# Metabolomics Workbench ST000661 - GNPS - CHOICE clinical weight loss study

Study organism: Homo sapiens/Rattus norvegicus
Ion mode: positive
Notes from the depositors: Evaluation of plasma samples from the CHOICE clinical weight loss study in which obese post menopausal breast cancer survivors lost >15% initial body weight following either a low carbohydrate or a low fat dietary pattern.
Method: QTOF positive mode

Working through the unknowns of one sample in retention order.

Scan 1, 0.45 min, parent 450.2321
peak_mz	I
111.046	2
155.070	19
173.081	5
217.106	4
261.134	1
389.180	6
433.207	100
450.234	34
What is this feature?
Likely 1,4,7,14,17,20-hexaoxacyclohexacosane-8,13,21,26-tetrone, O=C1CCCCC(=O)OCCOCCOC(=O)CCCCC(=O)OCCOCCO1 (C20H32O10, [M+NH4]+). Likely class: Carboxylic acids and derivatives. Confidence 0.74.
Peak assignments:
m/z 450.234 C20H36NO10+ (precursor)
m/z 433.207 C20H33O10+ loss of NH3
m/z 389.180 C18H29O9+ loss of C2H7NO
m/z 217.106 C10H17O5+
m/z 173.081 C8H13O4+
m/z 155.070 C8H11O3+
Ranked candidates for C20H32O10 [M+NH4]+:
1,4,7,14,17,20-hexaoxacyclohexacosane-8,13,21,26-tetrone, O=C1CCCCC(=O)OCCOCCOC(=O)CCCCC(=O)OCCOCCO1: 74%
other: 26%

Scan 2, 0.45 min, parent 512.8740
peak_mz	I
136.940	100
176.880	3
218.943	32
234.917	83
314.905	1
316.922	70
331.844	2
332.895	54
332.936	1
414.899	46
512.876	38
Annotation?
Reads as inorganic or metal-containing ion. Confidence 0.80.

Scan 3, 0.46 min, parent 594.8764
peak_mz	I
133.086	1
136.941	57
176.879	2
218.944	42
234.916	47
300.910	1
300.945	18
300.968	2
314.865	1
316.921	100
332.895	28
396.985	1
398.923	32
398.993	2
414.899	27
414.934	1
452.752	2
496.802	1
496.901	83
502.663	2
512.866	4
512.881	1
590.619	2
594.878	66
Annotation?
Reads as inorganic or metal-containing ion. Confidence 0.80.

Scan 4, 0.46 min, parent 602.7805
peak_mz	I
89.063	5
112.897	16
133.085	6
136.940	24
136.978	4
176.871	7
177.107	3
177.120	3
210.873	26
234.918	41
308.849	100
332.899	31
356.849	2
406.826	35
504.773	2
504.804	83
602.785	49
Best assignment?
Reads as inorganic or metal-containing ion. Confidence 0.80.

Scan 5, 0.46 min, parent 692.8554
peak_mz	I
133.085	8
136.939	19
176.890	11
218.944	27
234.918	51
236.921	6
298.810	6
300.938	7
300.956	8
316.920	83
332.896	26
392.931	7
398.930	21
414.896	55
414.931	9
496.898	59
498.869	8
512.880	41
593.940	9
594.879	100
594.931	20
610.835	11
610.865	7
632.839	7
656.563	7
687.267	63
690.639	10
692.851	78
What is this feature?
Reads as inorganic or metal-containing ion. Confidence 0.80.

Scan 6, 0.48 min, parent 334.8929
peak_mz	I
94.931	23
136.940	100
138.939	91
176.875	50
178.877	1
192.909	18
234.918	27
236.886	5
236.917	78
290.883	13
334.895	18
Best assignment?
Reads as inorganic or metal-containing ion. Confidence 0.80.

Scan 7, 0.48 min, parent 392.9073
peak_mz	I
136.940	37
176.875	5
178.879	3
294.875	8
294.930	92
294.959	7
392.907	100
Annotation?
Reads as inorganic or metal-containing ion. Confidence 0.80.

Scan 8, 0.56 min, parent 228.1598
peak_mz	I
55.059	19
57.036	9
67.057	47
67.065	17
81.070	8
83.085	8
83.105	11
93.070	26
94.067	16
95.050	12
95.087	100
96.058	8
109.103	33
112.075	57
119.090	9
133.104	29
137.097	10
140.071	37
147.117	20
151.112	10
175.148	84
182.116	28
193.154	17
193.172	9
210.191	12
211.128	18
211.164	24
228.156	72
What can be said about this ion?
Low-mass fragments fit 140.071 C7H10NO2+, 137.097 C9H13O+, 95.087 C7H11+, 95.050 C6H7O+, 93.070 C7H9+, 83.085 C6H11+, 81.070 C6H9+.

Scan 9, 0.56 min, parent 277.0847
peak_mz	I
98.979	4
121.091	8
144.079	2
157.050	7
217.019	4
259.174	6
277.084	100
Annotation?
Ion formula probably C13H18KO4+. Another ion of the same compound would help confirm this.

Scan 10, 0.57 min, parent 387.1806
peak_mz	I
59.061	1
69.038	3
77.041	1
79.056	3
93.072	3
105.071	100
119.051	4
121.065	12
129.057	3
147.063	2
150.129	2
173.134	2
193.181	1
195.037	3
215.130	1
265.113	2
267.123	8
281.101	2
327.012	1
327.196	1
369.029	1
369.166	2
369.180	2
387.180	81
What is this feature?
[M+H]+ of C22H26O6; best candidate, uncertain: Cc1ccc(C2OC3COC(c4ccc(C)cc4)OC3C(C(O)CO)O2)cc1. This scan alone may not settle the call. Confidence 0.56.
Peak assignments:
m/z 387.180 C22H27O6+ (precursor)
m/z 267.123 C14H19O5+
m/z 121.065 C8H9O+
m/z 105.071 C8H9+
Ranked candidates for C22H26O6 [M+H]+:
Cc1ccc(C2OC3COC(c4ccc(C)cc4)OC3C(C(O)CO)O2)cc1: 56%
Cc1ccc(COC2OC3COC(c4ccc(C)cc4)OC3C(O)C2O)cc1: 4%
other: 40%

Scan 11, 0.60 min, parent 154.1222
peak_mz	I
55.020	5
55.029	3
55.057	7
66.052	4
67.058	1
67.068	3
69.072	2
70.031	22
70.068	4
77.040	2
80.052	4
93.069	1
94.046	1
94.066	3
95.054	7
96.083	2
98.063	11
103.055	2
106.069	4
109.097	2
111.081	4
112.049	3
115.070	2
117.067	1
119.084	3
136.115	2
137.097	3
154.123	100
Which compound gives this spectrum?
Ion formula probably C9H16NO+. Possibly formed in the source.

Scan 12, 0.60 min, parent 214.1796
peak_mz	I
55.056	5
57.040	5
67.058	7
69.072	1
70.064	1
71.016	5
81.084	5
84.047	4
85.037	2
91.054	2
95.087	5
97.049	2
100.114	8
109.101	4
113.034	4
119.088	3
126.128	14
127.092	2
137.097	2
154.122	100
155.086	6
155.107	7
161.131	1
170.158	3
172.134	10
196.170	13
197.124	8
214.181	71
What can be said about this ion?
Likely formula C12H23NO2 ([M+H]+, ion C12H24NO2+). Confidence 0.81.
Peak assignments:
m/z 214.181 C12H24NO2+ (precursor)
m/z 196.170 C12H22NO+ loss of H2O
m/z 172.134 C9H18NO2+ loss of C3H6
m/z 155.107 C9H15O2+ loss of C3H9N
m/z 154.122 C9H16NO+ loss of C3H8O
m/z 126.128 C8H16N+ loss of C4H8O2
m/z 109.101 C8H13+

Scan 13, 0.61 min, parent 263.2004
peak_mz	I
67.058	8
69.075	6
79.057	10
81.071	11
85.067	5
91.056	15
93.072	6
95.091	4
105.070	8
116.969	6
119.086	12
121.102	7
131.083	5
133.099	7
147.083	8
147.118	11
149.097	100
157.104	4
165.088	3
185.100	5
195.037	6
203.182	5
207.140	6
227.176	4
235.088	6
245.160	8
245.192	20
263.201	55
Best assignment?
Composition C17H27O2+; not identified further. This scan alone may not settle the call. Confidence 0.94.
Peak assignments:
m/z 263.201 C17H27O2+ (precursor)
m/z 245.192 C17H25O+ loss of H2O
m/z 149.097 C10H13O+
m/z 147.118 C11H15+
m/z 121.102 C9H13+
m/z 119.086 C9H11+
m/z 105.070 C8H9+

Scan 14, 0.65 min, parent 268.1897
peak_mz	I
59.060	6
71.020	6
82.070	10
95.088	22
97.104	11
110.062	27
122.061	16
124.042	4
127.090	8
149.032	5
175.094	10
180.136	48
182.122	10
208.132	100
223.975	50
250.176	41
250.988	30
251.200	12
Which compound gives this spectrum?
Low-mass fragments fit 122.061 C7H8NO+, 59.060 C2H7N2+.

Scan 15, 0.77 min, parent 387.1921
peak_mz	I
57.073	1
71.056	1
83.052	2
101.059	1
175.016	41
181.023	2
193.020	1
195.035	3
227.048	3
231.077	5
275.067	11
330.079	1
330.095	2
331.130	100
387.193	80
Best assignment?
Ion formula probably C21H27N2O5+. This scan alone may not settle the call. Confidence 0.74.
Peak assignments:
m/z 387.193 C21H27N2O5+ (precursor)
m/z 331.130 C17H19N2O5+ loss of C4H8
m/z 275.067 C13H11N2O5+
m/z 231.077 C12H11N2O3+
